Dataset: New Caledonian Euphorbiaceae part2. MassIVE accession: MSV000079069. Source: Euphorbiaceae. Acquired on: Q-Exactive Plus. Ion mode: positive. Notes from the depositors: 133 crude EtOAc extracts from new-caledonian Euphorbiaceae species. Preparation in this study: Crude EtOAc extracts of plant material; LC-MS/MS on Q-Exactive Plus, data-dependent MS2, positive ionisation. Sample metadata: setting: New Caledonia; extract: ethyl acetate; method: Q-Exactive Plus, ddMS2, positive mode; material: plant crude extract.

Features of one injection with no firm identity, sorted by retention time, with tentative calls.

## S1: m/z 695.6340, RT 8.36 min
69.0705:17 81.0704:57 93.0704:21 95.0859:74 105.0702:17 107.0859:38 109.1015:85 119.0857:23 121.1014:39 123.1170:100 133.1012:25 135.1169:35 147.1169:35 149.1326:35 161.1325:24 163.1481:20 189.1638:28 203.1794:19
By mass alone: 163.1481 C12H19+, 161.1325 C12H17+, 149.1326 C11H17+, 147.1169 C11H15+, 119.0857 C9H11+, 109.1015 C8H13+, 107.0859 C8H11+, 105.0702 C8H9+, 95.0859 C7H11+, 93.0704 C7H9+, 81.0704 C6H9+, 69.0705 C5H9+. No formula scored well. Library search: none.

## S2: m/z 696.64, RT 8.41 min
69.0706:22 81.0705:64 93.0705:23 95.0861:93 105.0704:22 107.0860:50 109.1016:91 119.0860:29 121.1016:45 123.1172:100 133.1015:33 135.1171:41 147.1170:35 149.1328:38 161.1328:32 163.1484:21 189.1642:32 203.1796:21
By mass alone: 163.1484 C12H19+, 161.1328 C12H17+, 149.1328 C11H17+, 147.1170 C11H15+, 119.0860 C9H11+, 109.1016 C8H13+, 107.0860 C8H11+, 105.0704 C8H9+, 95.0861 C7H11+, 93.0705 C7H9+, 81.0705 C6H9+, 69.0706 C5H9+. No formula scored well. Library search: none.

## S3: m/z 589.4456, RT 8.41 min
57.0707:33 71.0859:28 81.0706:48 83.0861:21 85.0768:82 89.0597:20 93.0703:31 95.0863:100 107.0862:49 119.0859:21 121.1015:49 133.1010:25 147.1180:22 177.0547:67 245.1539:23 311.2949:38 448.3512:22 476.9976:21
By mass alone: 119.0859 C9H11+, 107.0862 C8H11+, 95.0863 C7H11+, 93.0703 C7H9+, 89.0597 C4H9O2+, 85.0768 C4H9N2+, 83.0861 C6H11+, 81.0706 C6H9+, 71.0859 C5H11+, 57.0707 C4H9+. No formula scored well. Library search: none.

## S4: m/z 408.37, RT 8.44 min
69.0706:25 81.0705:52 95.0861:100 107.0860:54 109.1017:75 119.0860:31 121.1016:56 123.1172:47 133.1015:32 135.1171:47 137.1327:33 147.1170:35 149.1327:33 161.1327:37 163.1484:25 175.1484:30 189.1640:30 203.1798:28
Best ion formula, uncertain: C30H47+. What was isolated is the M+1 isotope of that ion.

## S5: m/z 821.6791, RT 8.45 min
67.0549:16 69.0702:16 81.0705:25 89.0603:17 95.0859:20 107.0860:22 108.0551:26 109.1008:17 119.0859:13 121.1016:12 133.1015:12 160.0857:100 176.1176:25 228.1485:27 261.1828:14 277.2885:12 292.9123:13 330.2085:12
By mass alone: 119.0859 C9H11+, 109.1008 C8H13+, 108.0551 C5H6N3+, 107.0860 C8H11+, 95.0859 C7H11+, 89.0603 C4H9O2+, 81.0705 C6H9+, 69.0702 C5H9+, 67.0549 C5H7+. No formula scored well. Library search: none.

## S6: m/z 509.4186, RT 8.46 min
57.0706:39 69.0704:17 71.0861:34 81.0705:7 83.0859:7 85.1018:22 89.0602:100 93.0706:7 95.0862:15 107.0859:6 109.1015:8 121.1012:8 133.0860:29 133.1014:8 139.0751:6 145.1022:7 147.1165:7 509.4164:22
By mass alone: 147.1165 C11H15+, 109.1015 C8H13+, 107.0859 C8H11+, 95.0862 C7H11+, 93.0706 C7H9+, 89.0602 C4H9O2+, 85.1018 C6H13+, 83.0859 C6H11+, 81.0705 C6H9+, 71.0861 C5H11+, 69.0704 C5H9+, 57.0706 C4H9+. No formula scored well. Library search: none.

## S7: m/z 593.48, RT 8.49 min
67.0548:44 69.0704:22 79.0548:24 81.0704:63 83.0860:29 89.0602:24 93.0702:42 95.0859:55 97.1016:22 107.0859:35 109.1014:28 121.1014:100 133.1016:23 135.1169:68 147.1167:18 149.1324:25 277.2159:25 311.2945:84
By mass alone: 149.1324 C11H17+, 147.1167 C11H15+, 109.1014 C8H13+, 107.0859 C8H11+, 97.1016 C7H13+, 95.0859 C7H11+, 93.0702 C7H9+, 89.0602 C4H9O2+, 83.0860 C6H11+, 81.0704 C6H9+, 79.0548 C6H7+, 69.0704 C5H9+, 67.0548 C5H7+. No formula scored well. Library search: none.

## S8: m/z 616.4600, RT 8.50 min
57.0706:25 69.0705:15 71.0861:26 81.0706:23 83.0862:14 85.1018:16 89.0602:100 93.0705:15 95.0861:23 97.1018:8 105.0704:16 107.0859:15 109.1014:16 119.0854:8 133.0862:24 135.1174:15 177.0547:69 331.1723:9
By mass alone: 119.0854 C9H11+, 109.1014 C8H13+, 107.0859 C8H11+, 105.0704 C8H9+, 97.1018 C7H13+, 95.0861 C7H11+, 93.0705 C7H9+, 89.0602 C4H9O2+, 85.1018 C6H13+, 83.0862 C6H11+, 81.0706 C6H9+, 71.0861 C5H11+, 69.0705 C5H9+, 57.0706 C4H9+. No formula scored well. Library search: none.

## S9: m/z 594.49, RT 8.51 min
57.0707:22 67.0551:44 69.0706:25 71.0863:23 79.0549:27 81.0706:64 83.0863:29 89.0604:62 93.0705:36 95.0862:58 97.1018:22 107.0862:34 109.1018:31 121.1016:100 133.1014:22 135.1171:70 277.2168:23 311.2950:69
By mass alone: 109.1018 C8H13+, 107.0862 C8H11+, 97.1018 C7H13+, 95.0862 C7H11+, 93.0705 C7H9+, 89.0604 C4H9O2+, 83.0863 C6H11+, 81.0706 C6H9+, 79.0549 C6H7+, 71.0863 C5H11+, 69.0706 C5H9+, 67.0551 C5H7+. No formula scored well. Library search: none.

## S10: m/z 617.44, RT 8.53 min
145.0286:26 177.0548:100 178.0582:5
No formula scored well. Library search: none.

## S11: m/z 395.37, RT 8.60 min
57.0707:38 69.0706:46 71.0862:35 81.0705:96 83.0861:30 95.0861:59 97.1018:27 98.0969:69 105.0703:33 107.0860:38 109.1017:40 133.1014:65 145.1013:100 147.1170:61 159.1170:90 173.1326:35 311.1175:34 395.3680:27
By mass alone: 173.1326 C13H17+, 159.1170 C12H15+, 147.1170 C11H15+, 145.1013 C11H13+, 109.1017 C8H13+, 107.0860 C8H11+, 105.0703 C8H9+, 98.0969 C6H12N+, 97.1018 C7H13+, 95.0861 C7H11+, 83.0861 C6H11+, 81.0705 C6H9+, 71.0862 C5H11+, 69.0706 C5H9+, 57.0707 C4H9+. No formula scored well. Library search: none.

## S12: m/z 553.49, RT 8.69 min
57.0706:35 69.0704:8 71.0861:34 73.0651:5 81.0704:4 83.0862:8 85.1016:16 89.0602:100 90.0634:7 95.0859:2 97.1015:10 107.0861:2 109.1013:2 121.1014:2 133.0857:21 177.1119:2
By mass alone: 97.1015 C7H13+, 89.0602 C4H9O2+, 85.1016 C6H13+, 83.0862 C6H11+, 73.0651 C4H9O+, 71.0861 C5H11+, 69.0704 C5H9+, 57.0706 C4H9+. No formula scored well. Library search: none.

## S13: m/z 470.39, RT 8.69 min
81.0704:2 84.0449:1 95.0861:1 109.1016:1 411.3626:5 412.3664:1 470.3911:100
By mass alone: 109.1016 C8H13+, 95.0861 C7H11+, 84.0449 C4H6NO+, 81.0704 C6H9+. No formula scored well. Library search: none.

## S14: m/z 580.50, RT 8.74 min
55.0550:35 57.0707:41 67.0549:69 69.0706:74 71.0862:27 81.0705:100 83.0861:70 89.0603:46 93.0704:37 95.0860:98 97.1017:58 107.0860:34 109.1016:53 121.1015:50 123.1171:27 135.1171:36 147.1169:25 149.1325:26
By mass alone: 149.1325 C11H17+, 147.1169 C11H15+, 109.1016 C8H13+, 107.0860 C8H11+, 97.1017 C7H13+, 95.0860 C7H11+, 93.0704 C7H9+, 89.0603 C4H9O2+, 83.0861 C6H11+, 81.0705 C6H9+, 71.0862 C5H11+, 69.0706 C5H9+, 67.0549 C5H7+, 57.0707 C4H9+, 55.0550 C4H7+. No formula scored well. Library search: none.

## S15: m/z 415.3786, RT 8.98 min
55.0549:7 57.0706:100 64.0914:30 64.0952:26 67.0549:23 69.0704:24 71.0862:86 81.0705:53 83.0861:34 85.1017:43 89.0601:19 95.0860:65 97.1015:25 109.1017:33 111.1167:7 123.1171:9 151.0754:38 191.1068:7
By mass alone: 111.1167 C8H15+, 109.1017 C8H13+, 97.1015 C7H13+, 95.0860 C7H11+, 89.0601 C4H9O2+, 85.1017 C6H13+, 83.0861 C6H11+, 81.0705 C6H9+, 71.0862 C5H11+, 69.0704 C5H9+, 67.0549 C5H7+, 57.0706 C4H9+, 55.0549 C4H7+. No formula scored well. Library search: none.

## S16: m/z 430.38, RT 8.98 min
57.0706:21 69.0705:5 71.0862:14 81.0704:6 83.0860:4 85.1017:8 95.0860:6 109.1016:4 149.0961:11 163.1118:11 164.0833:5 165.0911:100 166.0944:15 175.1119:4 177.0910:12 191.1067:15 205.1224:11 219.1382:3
By mass alone: 149.0961 C10H13O+, 95.0860 C7H11+, 85.1017 C6H13+, 81.0704 C6H9+, 71.0862 C5H11+, 69.0705 C5H9+, 57.0706 C4H9+. No formula scored well. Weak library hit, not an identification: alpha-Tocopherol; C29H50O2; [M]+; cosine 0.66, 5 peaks.

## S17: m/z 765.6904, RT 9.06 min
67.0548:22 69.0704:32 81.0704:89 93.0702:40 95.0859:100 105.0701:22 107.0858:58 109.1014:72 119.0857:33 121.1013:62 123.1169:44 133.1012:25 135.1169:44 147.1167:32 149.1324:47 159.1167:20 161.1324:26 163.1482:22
By mass alone: 163.1482 C12H19+, 161.1324 C12H17+, 159.1167 C12H15+, 149.1324 C11H17+, 147.1167 C11H15+, 119.0857 C9H11+, 109.1014 C8H13+, 107.0858 C8H11+, 105.0701 C8H9+, 95.0859 C7H11+, 93.0702 C7H9+, 81.0704 C6H9+, 69.0704 C5H9+, 67.0548 C5H7+. No formula scored well. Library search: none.

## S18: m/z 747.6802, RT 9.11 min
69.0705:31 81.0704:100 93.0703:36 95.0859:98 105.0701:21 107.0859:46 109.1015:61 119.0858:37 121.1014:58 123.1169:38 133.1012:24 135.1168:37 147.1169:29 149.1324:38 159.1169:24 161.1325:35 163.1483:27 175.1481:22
By mass alone: 163.1483 C12H19+, 161.1325 C12H17+, 159.1169 C12H15+, 149.1324 C11H17+, 147.1169 C11H15+, 119.0858 C9H11+, 109.1015 C8H13+, 107.0859 C8H11+, 105.0701 C8H9+, 95.0859 C7H11+, 93.0703 C7H9+, 81.0704 C6H9+, 69.0705 C5H9+. No formula scored well. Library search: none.

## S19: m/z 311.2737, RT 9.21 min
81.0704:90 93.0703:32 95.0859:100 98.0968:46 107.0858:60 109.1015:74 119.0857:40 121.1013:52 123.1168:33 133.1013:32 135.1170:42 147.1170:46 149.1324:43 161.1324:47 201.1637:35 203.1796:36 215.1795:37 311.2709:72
By mass alone: 161.1324 C12H17+, 149.1324 C11H17+, 147.1170 C11H15+, 119.0857 C9H11+, 109.1015 C8H13+, 107.0858 C8H11+, 98.0968 C6H12N+, 95.0859 C7H11+, 93.0703 C7H9+, 81.0704 C6H9+. No formula scored well. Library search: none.

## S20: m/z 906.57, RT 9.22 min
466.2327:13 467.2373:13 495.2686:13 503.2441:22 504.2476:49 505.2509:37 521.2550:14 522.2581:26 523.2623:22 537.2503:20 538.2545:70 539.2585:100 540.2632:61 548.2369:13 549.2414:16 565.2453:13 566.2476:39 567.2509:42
No formula scored well. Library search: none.

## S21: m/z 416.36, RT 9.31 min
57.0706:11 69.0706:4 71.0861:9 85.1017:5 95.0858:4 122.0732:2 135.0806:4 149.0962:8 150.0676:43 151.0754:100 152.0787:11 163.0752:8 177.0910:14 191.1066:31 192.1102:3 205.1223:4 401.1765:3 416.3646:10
By mass alone: 149.0962 C10H13O+, 71.0861 C5H11+, 57.0706 C4H9+. No formula scored well. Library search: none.

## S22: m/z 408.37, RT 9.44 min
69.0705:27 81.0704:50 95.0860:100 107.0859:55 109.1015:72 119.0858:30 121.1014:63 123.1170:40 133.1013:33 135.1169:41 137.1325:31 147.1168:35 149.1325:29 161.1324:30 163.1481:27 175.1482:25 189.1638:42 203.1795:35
Best ion formula, uncertain: C30H47+. What was isolated is the M+1 isotope of that ion.

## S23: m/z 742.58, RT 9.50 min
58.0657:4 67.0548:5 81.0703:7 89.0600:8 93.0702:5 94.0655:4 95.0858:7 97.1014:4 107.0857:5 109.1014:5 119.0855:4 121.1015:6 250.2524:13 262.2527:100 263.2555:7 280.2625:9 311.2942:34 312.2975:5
By mass alone: 95.0858 C7H11+, 93.0702 C7H9+, 89.0600 C4H9O2+, 81.0703 C6H9+. No formula scored well. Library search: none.

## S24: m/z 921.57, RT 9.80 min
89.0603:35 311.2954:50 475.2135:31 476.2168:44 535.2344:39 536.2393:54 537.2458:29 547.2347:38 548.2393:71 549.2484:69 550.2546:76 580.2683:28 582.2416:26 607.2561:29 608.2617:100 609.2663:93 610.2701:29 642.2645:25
By mass alone: 89.0603 C4H9O2+. No formula scored well. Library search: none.

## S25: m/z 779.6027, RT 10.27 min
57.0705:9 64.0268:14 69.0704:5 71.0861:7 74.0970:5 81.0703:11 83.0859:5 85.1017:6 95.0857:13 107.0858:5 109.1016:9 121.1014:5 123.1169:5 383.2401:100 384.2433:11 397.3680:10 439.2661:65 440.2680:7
By mass alone: 109.1016 C8H13+, 95.0857 C7H11+, 85.1017 C6H13+, 83.0859 C6H11+, 81.0703 C6H9+, 71.0861 C5H11+, 57.0705 C4H9+. No formula scored well. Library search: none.
